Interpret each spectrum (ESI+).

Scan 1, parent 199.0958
	74.0967 0.50
	93.0700 0.42 (C7H9+ (C3H6O4 lost))
	95.0492 1.00 (C6H7O+ (C4H8O3 lost))
	107.0492 0.35 (C7H7O+ (C3H8O3 lost))
	128.9508 0.33
	135.0804 0.72
	139.0753 0.38 (C8H11O2+ (C2H4O2 lost))
	153.0912 0.50 (C9H13O2+ (CH2O2 lost))
	163.0754 0.46 (C10H11O2+ (2 H2O lost))
	181.0859 0.91 (C10H13O3+ (H2O lost))
Identity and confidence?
C10H15O4+; most likely C10H14O4 as [M+H]+. No structure assigned. Estimated probability 0.90. Retention time: 1.2 min.

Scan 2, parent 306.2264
	69.0339 0.15 (C4H5O+)
	85.0285 0.74 (C4H5O2+)
	95.0492 0.20 (C6H7O+)
	97.0285 0.18 (C5H5O2+)
	99.0440 0.31 (C5H7O2+)
	103.0390 0.86 (C4H7O3+)
	127.0389 1.00 (C6H7O3+ (C9H25NO2 lost))
	145.0497 0.28 (C6H9O4+ (C9H23NO lost))
	153.0908 0.26 (C9H13O2+ (C6H19NO3 lost))
	187.0606 0.14
What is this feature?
Ion formula probably C15H32NO5+. Estimated probability 0.58. Retention time: 1.2 min.

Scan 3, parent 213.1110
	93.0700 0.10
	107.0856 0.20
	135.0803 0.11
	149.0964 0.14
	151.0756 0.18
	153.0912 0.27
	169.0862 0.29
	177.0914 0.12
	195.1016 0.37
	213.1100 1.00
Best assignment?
Precursor loses H2O to 195.1016, C2H4O2 to 153.0912. By mass alone: 149.0964 C10H13O+, 107.0856 C8H11+, 93.0700 C7H9+. Retention time: 1.3 min.

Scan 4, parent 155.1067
	67.0547 0.63 (C5H7+ (C4H8O2 lost))
	81.0701 0.69 (C6H9+ (C3H6O2 lost))
	95.0493 0.79 (C6H7O+ (C3H8O lost))
	95.0857 0.62 (C7H11+ (C2H4O2 lost))
	97.0650 0.98 (C6H9O+ (C3H6O lost))
	99.0442 0.67 (C5H7O2+ (C4H8 lost))
	109.0650 0.68 (C7H9O+ (C2H6O lost))
	111.0442 0.67 (C6H7O2+ (C3H8 lost))
	113.9638 0.87
	155.1069 1.00 (C9H15O2+ precursor)
What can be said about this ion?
C9H15O2+; most likely C9H14O2 as [M+H]+. No structure assigned. Estimated probability 0.90. Retention time: 1.3 min.

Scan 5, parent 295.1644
	86.0967 1.00 (C5H12N+)
	136.0759 0.09 (C8H10NO+ (C7H13NO3 lost))
	165.0549 0.06 (C9H9O3+ (C6H14N2O lost))
	182.0814 0.13 (C9H12NO3+ (C6H11NO lost))
	295.1658 0.03 (C15H23N2O4+ precursor)
What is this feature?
[M+H]+ of C15H22N2O4; a weak lead is H-Leu-Tyr-OH, CC(C)CC(N)C(=O)NC(Cc1ccc(O)cc1)C(=O)O or something close to it. Likely class: Carboxylic acids and derivatives. Estimated probability 0.65. Retention time: 1.3 min.
Chance of each structure for C15H22N2O4 [M+H]+: H-Leu-Tyr-OH, CC(C)CC(N)C(=O)NC(Cc1ccc(O)cc1)C(=O)O, p=0.65; Ile-Tyr, CCC(C)C(N)C(=O)NC(Cc1ccc(O)cc1)C(=O)O, p=0.11; none of these, p=0.24

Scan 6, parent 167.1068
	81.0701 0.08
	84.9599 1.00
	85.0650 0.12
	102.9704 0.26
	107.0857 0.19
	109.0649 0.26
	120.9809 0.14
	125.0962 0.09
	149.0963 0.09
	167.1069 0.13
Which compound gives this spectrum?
C10H15O2+; most likely C10H14O2 as [M+H]+. No structure assigned. Much of the strong signal is not assigned to this ion. Retention time: 1.3 min.

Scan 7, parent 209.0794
	84.9599 1.00
	99.0444 0.33 (C5H7O2+ (C4H7NaO2 lost))
	109.0649 0.78 (C7H9O+ (C2H5NaO3 lost))
	123.0805 0.37
	143.9971 0.33
	149.0964 0.57
	151.0756 0.72 (C9H11O2+ (H3NaO2 lost))
	155.1068 0.86
	191.1071 0.34
	209.0791 0.98 (C9H14NaO4+ precursor)
Best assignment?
Ion formula probably C9H14NaO4+. Another ion of the same compound would help confirm this. Estimated probability 0.84. Retention time: 1.3 min.

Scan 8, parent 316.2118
	84.0811 0.06 (C5H10N+)
	85.0650 0.09 (C5H9O+)
	87.0442 0.23 (C4H7O2+)
	99.0441 0.07 (C5H7O2+)
	102.0915 0.12 (C5H12NO+)
	123.1168 0.07 (C9H15+ (C7H15NO5 lost))
	159.0654 0.23 (C7H11O4+ (C9H19NO lost))
	176.0919 0.21 (C7H14NO4+ (C9H16O lost))
	216.1236 0.89 (C10H18NO4+ (C6H12O lost))
	316.2118 1.00 (C16H30NO5+ precursor)
Identity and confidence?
[M+H]+ of C16H29NO5; best candidate, uncertain: COC(=O)CCC(=O)OCCN1C(C)(C)CC(O)CC1(C)C. Estimated probability 0.63. Retention time: 1.3 min.
Chance of each structure for C16H29NO5 [M+H]+: COC(=O)CCC(=O)OCCN1C(C)(C)CC(O)CC1(C)C, p=0.63; C=C(CC(=O)OC)OOCCN1C(C)(C)CC(O)CC1(C)C, p=0.06; COC(=O)CCC(=O)OCCN1C(C)(C)CCC(O)C1(C)C, p=0.03; none of these, p=0.28

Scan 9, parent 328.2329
	89.0599 1.00 (C4H9O2+)
	133.0862 0.62
	139.0736 0.05
	149.0962 0.05 (C10H13O+ (C4H21NO6 lost))
	177.1123 0.25 (C8H17O4+ (C6H17NO3 lost))
	189.1627 0.04
	199.0940 0.06
	225.0427 0.06
	241.0759 0.17
	283.1749 0.97 (C12H27O7+ (C2H7N lost))
What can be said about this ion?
[M+NH4]+ of C14H30O7; best candidate, uncertain: CCOCCOCCOCCOCCOCCOCCO. Likely class: Organooxygen compounds. Estimated probability 0.61. Retention time: 1.4 min.
Chance of each structure for C14H30O7 [M+NH4]+: CCOCCOCCOCCOCCOCCOCCO, p=0.61; none of these, p=0.39

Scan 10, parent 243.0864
	95.0492 0.73 (C6H7O+ (C5H8O5 lost))
	99.0442 0.27 (C5H7O2+ (C6H8O4 lost))
	102.0914 0.29
	109.0650 0.32 (C7H9O+ (C4H6O5 lost))
	140.0469 0.52 (C7H8O3+•)
	149.0963 0.36
	153.0913 0.28 (C9H13O2+ (C2H2O4 lost))
	155.0704 1.00 (C8H11O3+ (C3H4O3 lost))
	181.0497 0.57 (C9H9O4+ (C2H6O2 lost))
	207.1381 0.32
Annotation?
[M+H]+ of C11H14O6; best candidate, uncertain: 2,3-dihydroxy-1-(4-hydroxy-3,5-dimethoxyphenyl)propan-1-one, COc1cc(C(=O)C(O)CO)cc(OC)c1O. Estimated probability 0.53. Retention time: 1.4 min.
Chance of each structure for C11H14O6 [M+H]+: 2,3-dihydroxy-1-(4-hydroxy-3,5-dimethoxyphenyl)propan-1-one, COc1cc(C(=O)C(O)CO)cc(OC)c1O, p=0.53; methyl 2-hydroxy-2-(4-hydroxy-3,5-dimethoxyphenyl)acetate, COC(=O)C(O)c1cc(OC)c(O)c(OC)c1, p=0.03; none of these, p=0.44

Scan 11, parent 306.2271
	95.0490 0.40 (C6H7O+)
	99.0443 0.41 (C5H7O2+)
	101.0599 0.24 (C5H9O2+)
	123.0806 0.21
	127.0392 0.30 (C6H7O3+ (C9H25NO2 lost))
	137.0602 0.32 (C8H9O2+ (C7H23NO3 lost))
	149.0959 0.37 (C10H13O+ (C5H19NO4 lost))
	153.0910 0.62 (C9H13O2+ (C6H19NO3 lost))
	207.1382 0.93 (C13H19O2+ (C2H13NO3 lost))
	225.1491 1.00 (C13H21O3+ (C2H11NO2 lost))
Which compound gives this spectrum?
C15H32NO5+; most likely C15H28O5 as [M+NH4]+. No structure assigned. A better scan would help confirm this. Estimated probability 0.79. Retention time: 1.4 min.

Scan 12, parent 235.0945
	81.0702 0.52 (C6H9+ (C5H7NaO4 lost))
	95.0494 0.39 (C6H7O+ (C5H9NaO3 lost))
	109.0647 0.36 (C7H9O+ (C4H7NaO3 lost))
	111.0807 1.00 (C7H11O+ (C4H5NaO3 lost))
	153.0914 0.53 (C9H13O2+ (C2H3NaO2 lost))
	181.0865 0.58 (C10H13O3+ (CH3NaO lost))
	195.0631 0.36 (C8H12NaO4+ (C3H4 lost))
	199.0957 0.61 (C10H15O4+ (CHNa lost))
	217.0457 0.38
	235.0942 0.97 (C11H16NaO4+ precursor)
What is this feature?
Ion formula probably C11H16NaO4+. Estimated probability 0.56. Retention time: 1.4 min.

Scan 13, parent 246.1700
	85.0288 0.11 (C4H5O2+ (C8H19NO2 lost))
	125.0599 0.18 (C7H9O2+ (C5H15NO2 lost))
	147.0807 0.11 (C10H11O+ (C2H13NO3 lost))
	151.0755 0.19 (C9H11O2+ (C3H13NO2 lost))
	165.0911 0.46 (C10H13O2+ (C2H11NO2 lost))
	183.1018 1.00 (C10H15O3+ (C2H9NO lost))
	193.0866 0.15
	211.0969 0.23
	229.0387 0.12
	246.1699 0.14 (C12H24NO4+ precursor)
Which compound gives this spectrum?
Ion formula probably C12H24NO4+. Estimated probability 0.88. Retention time: 1.4 min.

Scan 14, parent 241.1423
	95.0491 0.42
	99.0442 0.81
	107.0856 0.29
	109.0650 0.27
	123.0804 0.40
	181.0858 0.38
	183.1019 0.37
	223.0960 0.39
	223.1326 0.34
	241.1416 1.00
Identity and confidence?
Precursor loses H2O to 223.1326. Ranked ion formulas (unconfirmed): C13H21O4+ (score 0.80, explains 90%). Under C13H21O4+: fragments: 223.1326 C13H19O3+, 183.1019 C10H15O3+, 181.0858 C10H13O3+, 109.0650 C7H9O+, 107.0856 C8H11+, 99.0442 C5H7O2+, 95.0491 C6H7O+. Retention time: 1.4 min.

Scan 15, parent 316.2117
	81.0701 0.05 (C6H9+)
	84.0809 0.05 (C5H10N+)
	86.0966 0.05 (C5H12N+)
	102.0914 0.67 (C5H12NO+)
	115.0390 0.07 (C5H7O3+)
	123.1168 0.18 (C9H15+ (C7H15NO5 lost))
	159.0654 0.15 (C7H11O4+ (C9H19NO lost))
	176.0918 0.16 (C7H14NO4+ (C9H16O lost))
	216.1233 0.67 (C10H18NO4+ (C6H12O lost))
	316.2116 1.00 (C16H30NO5+ precursor)
Which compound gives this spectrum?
[M+H]+ of C16H29NO5; best candidate, uncertain: COC(=O)CCC(=O)OCCN1C(C)(C)CC(O)CC1(C)C. Likely class: Fatty Acyls. Estimated probability 0.62. Retention time: 1.5 min.
Chance of each structure for C16H29NO5 [M+H]+: COC(=O)CCC(=O)OCCN1C(C)(C)CC(O)CC1(C)C, p=0.62; C=C(CC(=O)OC)OOCCN1C(C)(C)CC(O)CC1(C)C, p=0.07; COC(=O)CCC(=O)OCCN1C(C)(C)CCC(O)C1(C)C, p=0.05; none of these, p=0.26

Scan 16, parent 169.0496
	81.0337 0.06 (C5H5O+ (C3H4O3 lost))
	109.0285 0.34 (C6H5O2+ (C2H4O2 lost))
	109.0649 0.24
	111.0441 0.14 (C6H7O2+ (C2H2O2 lost))
	123.0805 0.09
	126.0312 0.20 (C6H6O3+•)
	141.0547 1.00 (C7H9O3+ (CO lost))
	151.0755 0.07
	154.0262 0.08
	169.0497 0.56 (C8H9O4+ precursor)
What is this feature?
C8H9O4+; most likely C8H8O4 as [M+H]+. No structure assigned. Estimated probability 0.82. Retention time: 1.6 min.
Chance of each structure for C8H8O4 [M+H]+: 2,6-Dimethoxyquinone, COC1=CC(=O)C=C(OC)C1=O, p=0.30; 2,5-Dimethoxy-1,4-benzoquinone, COC1=CC(=O)C(OC)=CC1=O, p=0.17; 4,5-dimethoxycyclohexa-3,5-diene-1,2-dione, COC1=CC(=O)C(=O)C=C1OC, p=0.09; 3,5-dimethoxycyclohexa-3,5-diene-1,2-dione, COC1=CC(=O)C(=O)C(OC)=C1, p=0.05; none of these, p=0.39

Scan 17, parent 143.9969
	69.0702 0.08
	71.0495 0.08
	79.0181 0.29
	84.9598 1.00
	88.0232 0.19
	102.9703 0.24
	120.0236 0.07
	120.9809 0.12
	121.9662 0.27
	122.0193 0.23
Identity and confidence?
Reads as inorganic or metal-containing ion. Estimated probability 0.80. Retention time: 1.7 min.

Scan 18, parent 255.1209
	95.0492 0.08 (C6H7O+ (C5H13NaO4 lost))
	99.0441 0.09 (C5H7O2+ (C6H13NaO3 lost))
	109.0648 0.08 (C7H9O+ (C4H11NaO4 lost))
	135.0804 0.06
	149.0962 0.07 (C10H13O+ (CH7NaO4 lost))
	177.0913 0.07 (C11H13O2+ (H7NaO3 lost))
	211.0545 0.11
	233.0110 0.46
	237.1110 0.11 (C11H18NaO4+ (H2O lost))
	255.1204 1.00 (C11H20NaO5+ precursor)
Which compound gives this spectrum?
C11H20NaO5+; most likely C11H20O5 as [M+Na]+. No structure assigned. A better scan would help confirm this. Estimated probability 0.72. Retention time: 1.7 min.

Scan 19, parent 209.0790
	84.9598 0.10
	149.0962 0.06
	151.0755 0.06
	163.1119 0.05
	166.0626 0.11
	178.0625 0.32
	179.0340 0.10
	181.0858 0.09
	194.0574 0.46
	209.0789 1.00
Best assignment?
By mass alone: 149.0962 C10H13O+. Retention time: 1.8 min.

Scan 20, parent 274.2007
	58.0657 0.15
	95.0492 0.44 (C6H7O+ (C8H21NO3 lost))
	99.0441 0.40 (C5H7O2+ (C9H21NO2 lost))
	109.0650 0.24 (C7H9O+ (C7H19NO3 lost))
	151.1119 0.19
	153.0912 1.00
	169.1221 0.22 (C10H17O2+ (C4H11NO2 lost))
	193.1219 0.14 (C12H17O2+ (C2H11NO2 lost))
	211.1329 0.79 (C12H19O3+ (C2H9NO lost))
	274.1996 0.23 (C14H28NO4+ precursor)
Best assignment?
The ion is C14H28NO4+. A better scan would help confirm this. Estimated probability 0.92. Retention time: 1.8 min.

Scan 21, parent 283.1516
	95.0492 0.03 (C6H7O+ (C7H17NaO4 lost))
	99.0441 0.08 (C5H7O2+ (C8H17NaO3 lost))
	109.0648 0.02 (C7H9O+ (C6H15NaO4 lost))
	123.0417 0.02 (C5H8NaO2+ (C8H16O3 lost))
	201.0436 0.02
	225.1101 0.02 (C10H18NaO4+ (C3H6O lost))
	247.1330 0.03
	259.0263 0.02
	265.1413 0.19 (C13H22NaO4+ (H2O lost))
	283.1510 1.00 (C13H24NaO5+ precursor)
Identity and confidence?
Ion formula probably C13H24NaO5+. A better scan would help confirm this. Estimated probability 0.85. Retention time: 1.9 min.

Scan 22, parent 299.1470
	89.0598 0.34 (C4H9O2+)
	95.0492 0.10 (C6H7O+)
	99.0442 0.16 (C5H7O2+)
	113.0598 0.12 (C6H9O2+ (C7H15NaO4 lost))
	133.0861 0.10
	177.1120 0.10 (C8H17O4+ (C5H7NaO2 lost))
	194.0578 0.12
	263.1484 0.10 (C12H23O6+ (CHNa lost))
	281.1365 0.11 (C13H22NaO5+ (H2O lost))
	299.1464 1.00 (C13H24NaO6+ precursor)
Which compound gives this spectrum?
Ion formula probably C13H24NaO6+. A better scan would help confirm this. Estimated probability 0.58. Retention time: 1.9 min.

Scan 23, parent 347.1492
	185.0812 0.06 (C9H13O4+ (C10H10O2 lost))
	196.0065 0.07
	211.0756 1.00 (C14H11O2+ (C5H12O4 lost))
	225.0913 0.13 (C15H13O2+ (C4H10O4 lost))
	251.1067 0.11 (C17H15O2+ (C2H8O4 lost))
	253.0860 0.18 (C16H13O3+ (C3H10O3 lost))
	257.0961 0.07 (C19H13O+ (H10O5 lost))
	275.1064 0.13 (C19H15O2+ (H8O4 lost))
	293.1164 0.06 (C19H17O3+ (3 H2O lost))
	311.1270 0.07 (C19H19O4+ (2 H2O lost))
Best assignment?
[M+H]+ of C19H22O6; a weak lead is Oc1ccc2cc1-c1cc(ccc1O)CC(O)C(O)CC(O)C(O)C2 or something close to it. Estimated probability 0.51. Retention time: 1.9 min.
Chance of each structure for C19H22O6 [M+H]+: Oc1ccc2cc1-c1cc(ccc1O)CC(O)C(O)CC(O)C(O)C2, p=0.35; Oc1ccc2cc1-c1cc(ccc1O)CC(O)C(O)C(O)CC(O)C2, p=0.11; none of these, p=0.54

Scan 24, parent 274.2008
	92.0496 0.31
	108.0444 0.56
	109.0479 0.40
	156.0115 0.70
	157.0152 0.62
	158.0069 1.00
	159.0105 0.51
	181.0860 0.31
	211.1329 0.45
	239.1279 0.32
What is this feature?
Ion formula probably C14H28NO4+. A better scan would help confirm this. Much of the strong signal is not assigned to this ion. Retention time: 2.1 min.

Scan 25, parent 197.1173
	109.0648 0.46 (C7H9O+ (C4H8O2 lost))
	109.1012 0.53 (C8H13+ (C3H4O3 lost))
	133.1012 0.65
	137.0961 0.76 (C9H13O+ (C2H4O2 lost))
	151.0390 1.00
	151.1118 0.53 (C10H15O+ (CH2O2 lost))
	161.0961 0.48 (C11H13O+ (2 H2O lost))
	179.0704 0.52
	179.1067 0.88 (C11H15O2+ (H2O lost))
	197.1162 0.54 (C11H17O3+ precursor)
What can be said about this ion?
The ion is C11H17O3+. Estimated probability 1.00. Retention time: 2.2 min.

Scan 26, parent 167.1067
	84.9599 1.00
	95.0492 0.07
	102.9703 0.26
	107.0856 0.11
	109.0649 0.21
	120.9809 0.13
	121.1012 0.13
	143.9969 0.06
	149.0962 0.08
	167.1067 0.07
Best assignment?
C10H15O2+; most likely C10H14O2 as [M+H]+. No structure assigned. Much of the strong signal is not assigned to this ion. Retention time: 2.2 min.

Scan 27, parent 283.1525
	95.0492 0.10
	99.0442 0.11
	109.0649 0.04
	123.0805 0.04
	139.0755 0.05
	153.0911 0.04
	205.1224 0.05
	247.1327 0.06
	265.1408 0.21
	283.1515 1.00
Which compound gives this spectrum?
Precursor loses 2 H2O to 247.1327. By mass alone: 109.0649 C7H9O+, 99.0442 C5H7O2+, 95.0492 C6H7O+. Ranked ion formulas (unconfirmed): C13H24NaO5+ (score 0.18, explains 90%). Retention time: 2.2 min.

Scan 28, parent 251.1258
	83.0857 0.14 (C6H11+ (C6H9NaO4 lost))
	84.0890 0.08
	95.0856 0.12 (C7H11+ (C5H9NaO4 lost))
	99.0442 0.08 (C5H7O2+ (C7H13NaO2 lost))
	109.0648 0.08 (C7H9O+ (C5H11NaO3 lost))
	111.0804 0.08 (C7H11O+ (C5H9NaO3 lost))
	125.0961 0.08
	176.1001 0.09
	214.1156 0.10
	251.1253 1.00 (C12H20NaO4+ precursor)
Which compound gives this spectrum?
Ion formula probably C12H20NaO4+. Estimated probability 0.63. Retention time: 2.2 min.

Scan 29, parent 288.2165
	59.0496 0.41 (C3H7O+)
	99.0442 0.99 (C5H7O2+ (C10H23NO2 lost))
	149.0965 0.39 (C10H13O+ (C5H17NO3 lost))
	163.0755 0.36
	167.0704 0.63
	167.1066 0.35
	195.1015 0.50
	207.1381 1.00 (C13H19O2+ (C2H11NO2 lost))
	225.1481 0.39 (C13H21O3+ (C2H9NO lost))
	235.1326 0.37
Identity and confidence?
Ion formula probably C15H30NO4+. A better scan would help confirm this. Estimated probability 0.79. Retention time: 2.3 min.

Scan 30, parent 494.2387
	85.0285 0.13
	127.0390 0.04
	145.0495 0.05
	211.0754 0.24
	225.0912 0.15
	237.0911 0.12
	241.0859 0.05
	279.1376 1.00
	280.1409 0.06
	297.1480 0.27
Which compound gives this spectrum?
C25H36NO9+; most likely C25H32O9 as [M+NH4]+. No structure assigned. Much of the strong signal is not assigned to this ion. Retention time: 2.3 min.

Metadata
Sample origin: Homo sapiens
Mass spectrometer: Q Exactive
Material: oral cavity
Method: C18 positive ESI, Q Exactive
Extract: ethanol-water (9:1)
Clinical group: healthy
Project: Amerindians UrbanizationGradient
Accession: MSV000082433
